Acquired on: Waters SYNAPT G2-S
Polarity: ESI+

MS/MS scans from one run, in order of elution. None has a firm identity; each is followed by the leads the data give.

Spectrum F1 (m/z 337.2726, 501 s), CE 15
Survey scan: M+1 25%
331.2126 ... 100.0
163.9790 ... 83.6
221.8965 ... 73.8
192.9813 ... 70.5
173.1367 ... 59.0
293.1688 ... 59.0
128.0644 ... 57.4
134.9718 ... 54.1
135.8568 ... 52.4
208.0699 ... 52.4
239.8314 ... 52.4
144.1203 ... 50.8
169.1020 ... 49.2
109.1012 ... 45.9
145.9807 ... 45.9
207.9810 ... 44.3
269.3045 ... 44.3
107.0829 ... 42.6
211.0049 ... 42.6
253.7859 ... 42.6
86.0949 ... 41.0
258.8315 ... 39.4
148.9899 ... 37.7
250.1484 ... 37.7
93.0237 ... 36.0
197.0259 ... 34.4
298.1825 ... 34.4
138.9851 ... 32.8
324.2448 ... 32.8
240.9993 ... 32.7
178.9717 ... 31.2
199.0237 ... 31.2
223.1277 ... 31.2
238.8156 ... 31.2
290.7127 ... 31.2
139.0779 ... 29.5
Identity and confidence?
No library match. No confident formula. Small ions: 109.1012 C8H13+.

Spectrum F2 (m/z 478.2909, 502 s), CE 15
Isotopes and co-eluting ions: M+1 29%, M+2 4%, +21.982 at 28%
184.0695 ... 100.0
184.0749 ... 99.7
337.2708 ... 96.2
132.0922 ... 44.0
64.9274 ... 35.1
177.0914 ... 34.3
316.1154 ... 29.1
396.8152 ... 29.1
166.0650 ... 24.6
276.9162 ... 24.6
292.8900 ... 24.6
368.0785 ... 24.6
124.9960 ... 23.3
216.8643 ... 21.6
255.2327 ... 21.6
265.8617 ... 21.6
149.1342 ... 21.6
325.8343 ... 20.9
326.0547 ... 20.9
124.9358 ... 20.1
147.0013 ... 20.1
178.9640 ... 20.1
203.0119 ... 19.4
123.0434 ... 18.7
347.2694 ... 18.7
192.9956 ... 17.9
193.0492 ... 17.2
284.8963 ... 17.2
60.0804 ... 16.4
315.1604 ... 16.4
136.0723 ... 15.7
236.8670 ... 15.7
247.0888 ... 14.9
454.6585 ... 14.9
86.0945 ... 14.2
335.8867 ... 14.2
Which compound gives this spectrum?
The ion is C23H45NO7P+. A better scan would help confirm this.

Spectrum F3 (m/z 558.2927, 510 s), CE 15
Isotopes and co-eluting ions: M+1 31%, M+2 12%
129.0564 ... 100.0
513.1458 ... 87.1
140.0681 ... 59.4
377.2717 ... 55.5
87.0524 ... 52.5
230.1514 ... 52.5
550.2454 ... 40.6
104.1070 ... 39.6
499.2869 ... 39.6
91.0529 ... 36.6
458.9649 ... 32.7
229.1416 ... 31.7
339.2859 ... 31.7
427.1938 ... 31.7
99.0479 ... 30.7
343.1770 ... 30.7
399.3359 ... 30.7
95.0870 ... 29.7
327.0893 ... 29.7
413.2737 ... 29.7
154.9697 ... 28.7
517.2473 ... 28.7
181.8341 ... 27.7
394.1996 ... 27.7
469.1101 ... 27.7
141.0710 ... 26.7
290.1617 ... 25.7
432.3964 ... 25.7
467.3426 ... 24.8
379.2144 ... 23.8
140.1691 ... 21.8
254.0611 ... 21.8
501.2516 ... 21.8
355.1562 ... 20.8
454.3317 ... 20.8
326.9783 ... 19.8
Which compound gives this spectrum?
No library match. No confident formula. Small ions: 104.1070 C5H14NO+, 95.0870 C7H11+. Commonly read as 104.1070 (choline), though other structures fit.

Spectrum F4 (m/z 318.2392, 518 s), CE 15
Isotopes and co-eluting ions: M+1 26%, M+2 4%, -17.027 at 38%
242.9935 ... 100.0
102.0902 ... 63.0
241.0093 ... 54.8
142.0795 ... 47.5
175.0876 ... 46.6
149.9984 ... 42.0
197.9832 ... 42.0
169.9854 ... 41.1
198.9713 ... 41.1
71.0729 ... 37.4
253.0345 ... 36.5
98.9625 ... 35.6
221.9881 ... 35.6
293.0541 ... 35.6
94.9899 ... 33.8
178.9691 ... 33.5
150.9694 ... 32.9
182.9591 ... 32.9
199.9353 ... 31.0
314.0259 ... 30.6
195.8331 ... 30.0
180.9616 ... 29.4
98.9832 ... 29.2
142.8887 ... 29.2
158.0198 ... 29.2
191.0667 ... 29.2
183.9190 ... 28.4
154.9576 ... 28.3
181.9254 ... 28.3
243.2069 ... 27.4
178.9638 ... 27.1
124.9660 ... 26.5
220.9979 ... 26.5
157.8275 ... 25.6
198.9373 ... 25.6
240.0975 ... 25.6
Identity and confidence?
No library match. No confident formula. Neutral losses: C2H5NO2 to 243.2069.

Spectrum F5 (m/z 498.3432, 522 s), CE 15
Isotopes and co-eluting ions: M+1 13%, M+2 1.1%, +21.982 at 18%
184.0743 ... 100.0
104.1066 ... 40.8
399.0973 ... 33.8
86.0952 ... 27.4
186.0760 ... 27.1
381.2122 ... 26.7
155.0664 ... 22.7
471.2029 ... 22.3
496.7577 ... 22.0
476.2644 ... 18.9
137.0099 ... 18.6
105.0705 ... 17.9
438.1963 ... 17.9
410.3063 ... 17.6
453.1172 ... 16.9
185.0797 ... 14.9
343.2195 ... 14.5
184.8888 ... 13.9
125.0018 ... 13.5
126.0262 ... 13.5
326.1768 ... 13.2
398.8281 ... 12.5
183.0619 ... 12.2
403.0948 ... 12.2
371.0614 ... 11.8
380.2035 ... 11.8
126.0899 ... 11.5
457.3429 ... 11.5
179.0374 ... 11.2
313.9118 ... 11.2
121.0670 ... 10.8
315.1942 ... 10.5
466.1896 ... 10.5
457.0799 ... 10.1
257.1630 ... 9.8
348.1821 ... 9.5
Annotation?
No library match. No confident formula. Small ions: 105.0705 C8H9+, 104.1066 C5H14NO+, 86.0952 C5H12N+. Commonly read as 104.1066 (choline), though other structures fit.

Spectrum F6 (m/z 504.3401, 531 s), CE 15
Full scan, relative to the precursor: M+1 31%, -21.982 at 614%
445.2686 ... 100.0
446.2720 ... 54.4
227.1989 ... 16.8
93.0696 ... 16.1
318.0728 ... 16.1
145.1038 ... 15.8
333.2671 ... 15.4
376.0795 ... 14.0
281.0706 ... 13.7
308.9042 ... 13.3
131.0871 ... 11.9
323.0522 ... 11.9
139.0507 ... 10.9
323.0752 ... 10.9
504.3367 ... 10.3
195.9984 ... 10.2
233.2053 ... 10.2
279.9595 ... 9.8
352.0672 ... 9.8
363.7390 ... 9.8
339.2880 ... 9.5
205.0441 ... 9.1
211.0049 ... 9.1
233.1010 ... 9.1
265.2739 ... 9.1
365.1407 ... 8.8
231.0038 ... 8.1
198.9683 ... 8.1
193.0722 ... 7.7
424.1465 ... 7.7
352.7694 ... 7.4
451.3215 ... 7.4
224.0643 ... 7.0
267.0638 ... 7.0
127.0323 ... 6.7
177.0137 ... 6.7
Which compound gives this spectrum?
Tentatively the lipid LPC O-16:0 (C24H52NO6P, [M+Na]+). A better scan would help confirm this. (p = 0.54).
Fragment ions: 93.0696 C7H9+; 131.0871 C10H11+; 195.9984 C2H8NNaO6P+; 227.1989 C14H27O2+; 445.2686 C21H43NaO6P+ (loss of C3H9N); 451.3215 C23H48O6P+ (loss of CH4NNa); 504.3367 C24H52NNaO6P+ (precursor)

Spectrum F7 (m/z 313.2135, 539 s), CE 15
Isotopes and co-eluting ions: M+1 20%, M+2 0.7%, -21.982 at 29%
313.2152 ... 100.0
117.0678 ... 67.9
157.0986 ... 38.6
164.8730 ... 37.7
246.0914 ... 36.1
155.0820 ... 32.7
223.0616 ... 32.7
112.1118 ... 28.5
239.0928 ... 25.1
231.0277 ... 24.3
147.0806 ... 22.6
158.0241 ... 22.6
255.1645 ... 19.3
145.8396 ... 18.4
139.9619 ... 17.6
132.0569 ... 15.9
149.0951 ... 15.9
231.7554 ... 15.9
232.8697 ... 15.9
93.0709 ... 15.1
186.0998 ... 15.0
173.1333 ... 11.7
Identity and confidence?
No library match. No confident formula. Small ions: 173.1333 C13H17+, 112.1118 C7H14N+, 93.0709 C7H9+.

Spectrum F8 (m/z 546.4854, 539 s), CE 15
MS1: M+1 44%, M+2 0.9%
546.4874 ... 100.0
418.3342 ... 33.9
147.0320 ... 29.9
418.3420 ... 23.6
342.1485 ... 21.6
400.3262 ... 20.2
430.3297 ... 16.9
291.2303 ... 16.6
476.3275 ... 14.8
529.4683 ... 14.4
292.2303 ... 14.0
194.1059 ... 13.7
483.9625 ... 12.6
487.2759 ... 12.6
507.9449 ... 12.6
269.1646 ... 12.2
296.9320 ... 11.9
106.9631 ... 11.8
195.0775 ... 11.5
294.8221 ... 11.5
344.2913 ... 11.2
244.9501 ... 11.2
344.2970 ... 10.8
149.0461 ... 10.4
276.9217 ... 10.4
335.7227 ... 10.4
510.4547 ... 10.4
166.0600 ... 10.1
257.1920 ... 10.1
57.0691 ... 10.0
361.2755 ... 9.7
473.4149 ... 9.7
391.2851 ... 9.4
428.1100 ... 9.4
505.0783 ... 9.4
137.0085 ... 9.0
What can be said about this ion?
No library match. No confident formula. Small ions: 57.0691 C4H9+.

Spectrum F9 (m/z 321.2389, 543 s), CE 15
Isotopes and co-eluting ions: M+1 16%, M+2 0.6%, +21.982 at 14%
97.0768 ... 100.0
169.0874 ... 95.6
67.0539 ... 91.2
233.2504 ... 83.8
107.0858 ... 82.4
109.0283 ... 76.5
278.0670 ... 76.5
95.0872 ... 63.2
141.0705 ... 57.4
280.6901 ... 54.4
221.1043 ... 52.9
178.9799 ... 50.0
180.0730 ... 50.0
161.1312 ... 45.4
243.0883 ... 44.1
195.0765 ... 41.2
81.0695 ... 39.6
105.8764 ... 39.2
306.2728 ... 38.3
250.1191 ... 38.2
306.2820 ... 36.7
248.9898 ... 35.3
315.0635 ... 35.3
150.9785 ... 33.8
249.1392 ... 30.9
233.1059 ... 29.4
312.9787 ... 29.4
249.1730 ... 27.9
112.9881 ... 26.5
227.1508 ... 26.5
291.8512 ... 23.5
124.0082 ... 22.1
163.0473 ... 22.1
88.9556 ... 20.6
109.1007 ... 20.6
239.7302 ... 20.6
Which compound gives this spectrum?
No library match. Formula candidates: C15H33N2O5+ (score 0.14, explains 49%). Small ions: 107.0858 C8H11+, 97.0768 C5H9N2+.

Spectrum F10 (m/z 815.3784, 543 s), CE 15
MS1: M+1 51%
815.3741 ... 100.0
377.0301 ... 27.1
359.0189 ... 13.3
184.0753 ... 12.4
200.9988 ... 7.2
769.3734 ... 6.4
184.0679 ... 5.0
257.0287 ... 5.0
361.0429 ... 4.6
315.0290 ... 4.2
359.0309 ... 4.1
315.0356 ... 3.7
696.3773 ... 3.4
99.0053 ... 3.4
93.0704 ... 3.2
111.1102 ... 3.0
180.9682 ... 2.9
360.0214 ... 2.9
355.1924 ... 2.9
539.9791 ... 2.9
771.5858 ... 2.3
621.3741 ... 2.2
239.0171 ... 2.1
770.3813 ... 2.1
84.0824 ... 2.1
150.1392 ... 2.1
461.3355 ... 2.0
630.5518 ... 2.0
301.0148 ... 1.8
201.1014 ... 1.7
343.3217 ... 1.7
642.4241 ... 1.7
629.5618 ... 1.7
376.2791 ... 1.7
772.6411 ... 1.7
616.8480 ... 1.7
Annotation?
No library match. No confident formula. Neutral losses: CH2O2 to 769.3734. Small ions: 93.0704 C7H9+.

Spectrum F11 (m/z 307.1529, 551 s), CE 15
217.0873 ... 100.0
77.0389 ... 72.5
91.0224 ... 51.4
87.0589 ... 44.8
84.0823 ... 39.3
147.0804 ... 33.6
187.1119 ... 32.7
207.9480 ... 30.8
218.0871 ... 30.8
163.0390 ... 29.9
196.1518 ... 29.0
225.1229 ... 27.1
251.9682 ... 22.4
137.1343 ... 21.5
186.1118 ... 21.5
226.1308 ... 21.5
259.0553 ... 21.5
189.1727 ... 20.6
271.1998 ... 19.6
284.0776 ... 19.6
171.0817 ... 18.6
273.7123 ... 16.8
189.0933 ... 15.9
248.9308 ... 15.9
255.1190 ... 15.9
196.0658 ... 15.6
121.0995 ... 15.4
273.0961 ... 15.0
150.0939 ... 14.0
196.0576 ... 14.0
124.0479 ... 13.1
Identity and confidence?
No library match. No confident formula. Small ions: 84.0823 C5H10N+, 77.0389 C6H5+. Commonly read as 84.0823 (lysine or pipecolate immonium), though other structures fit.

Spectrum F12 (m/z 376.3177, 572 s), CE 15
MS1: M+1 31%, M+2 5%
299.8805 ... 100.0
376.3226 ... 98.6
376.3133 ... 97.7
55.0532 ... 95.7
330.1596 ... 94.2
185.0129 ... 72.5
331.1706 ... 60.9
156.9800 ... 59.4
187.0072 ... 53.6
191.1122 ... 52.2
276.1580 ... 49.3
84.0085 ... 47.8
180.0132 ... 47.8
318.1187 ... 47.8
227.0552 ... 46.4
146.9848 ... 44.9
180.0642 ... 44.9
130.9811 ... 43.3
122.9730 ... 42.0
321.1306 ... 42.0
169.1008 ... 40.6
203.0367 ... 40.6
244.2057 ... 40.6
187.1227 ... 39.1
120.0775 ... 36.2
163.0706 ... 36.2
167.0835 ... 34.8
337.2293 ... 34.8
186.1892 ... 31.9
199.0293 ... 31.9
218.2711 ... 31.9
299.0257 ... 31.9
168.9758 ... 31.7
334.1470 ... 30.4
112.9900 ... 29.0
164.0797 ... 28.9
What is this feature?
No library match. No confident formula. Small ions: 84.0085 C3H2NO2+, 55.0532 C4H7+.

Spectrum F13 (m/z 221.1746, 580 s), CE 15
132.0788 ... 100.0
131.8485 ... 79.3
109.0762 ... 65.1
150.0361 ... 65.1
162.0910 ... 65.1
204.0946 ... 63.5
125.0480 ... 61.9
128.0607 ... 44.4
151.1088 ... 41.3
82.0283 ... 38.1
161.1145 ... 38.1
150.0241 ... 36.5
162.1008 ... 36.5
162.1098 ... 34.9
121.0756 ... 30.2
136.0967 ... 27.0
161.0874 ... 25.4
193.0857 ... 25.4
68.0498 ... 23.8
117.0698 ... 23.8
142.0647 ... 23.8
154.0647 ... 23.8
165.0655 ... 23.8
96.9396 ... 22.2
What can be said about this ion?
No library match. No confident formula. Neutral losses: C3H9N to 162.1008. Small ions: 109.0762 C6H9N2+, 68.0498 C4H6N+.

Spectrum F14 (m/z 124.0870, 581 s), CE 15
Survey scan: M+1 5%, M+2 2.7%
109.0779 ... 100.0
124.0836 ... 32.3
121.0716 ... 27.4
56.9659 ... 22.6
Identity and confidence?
The ion is C6H10N3+. A better scan would help confirm this.

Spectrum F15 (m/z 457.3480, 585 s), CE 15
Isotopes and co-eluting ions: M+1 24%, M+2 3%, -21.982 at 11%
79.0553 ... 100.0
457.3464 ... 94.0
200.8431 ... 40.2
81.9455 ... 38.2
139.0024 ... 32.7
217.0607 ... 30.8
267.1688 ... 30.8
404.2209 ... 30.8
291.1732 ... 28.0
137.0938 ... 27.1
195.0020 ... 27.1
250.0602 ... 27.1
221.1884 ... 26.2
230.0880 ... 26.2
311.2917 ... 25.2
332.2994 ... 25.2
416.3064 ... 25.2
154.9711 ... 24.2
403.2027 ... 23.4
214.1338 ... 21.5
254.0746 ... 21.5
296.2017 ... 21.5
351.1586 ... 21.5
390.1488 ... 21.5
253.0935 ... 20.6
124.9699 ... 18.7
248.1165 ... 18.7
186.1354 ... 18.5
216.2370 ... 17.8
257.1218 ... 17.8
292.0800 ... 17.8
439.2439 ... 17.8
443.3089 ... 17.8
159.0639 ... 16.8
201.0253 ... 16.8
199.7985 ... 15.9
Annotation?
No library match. No confident formula. Neutral losses: C6H10O4 to 311.2917. Small ions: 79.0553 C6H7+.
